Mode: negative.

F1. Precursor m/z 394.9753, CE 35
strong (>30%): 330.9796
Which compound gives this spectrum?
Candidate ion formulas, none certain: C11H7O16- (61% of fragment height). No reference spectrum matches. RT = 4488 s

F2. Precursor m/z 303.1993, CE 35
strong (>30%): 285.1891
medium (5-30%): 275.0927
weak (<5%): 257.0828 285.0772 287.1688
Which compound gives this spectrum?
Neutral losses: H2O to 285.1891. Candidate ion formulas, none certain: C16H31O3S- (53% of fragment height). The first would be C16H32O3S as [M-H]-. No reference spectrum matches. RT = 4513 s

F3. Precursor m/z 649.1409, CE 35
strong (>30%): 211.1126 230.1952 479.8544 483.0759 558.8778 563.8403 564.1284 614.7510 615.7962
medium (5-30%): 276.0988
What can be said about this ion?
Best ion formula, uncertain: C29H29O17-. Much of the strong signal is not assigned to this ion. RT = 4530 s

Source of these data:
Listed for the study as a whole: Petroselinum crispum, blank sample
Acquired on: LTQ-FT (Thermo Fisher Scientific)
Sample: tissue: shoot; cultivar: Paramount; organism: Petroselinum crispum; treatment: cultivation shelf grown
Study: LC-MS analysis of parsley
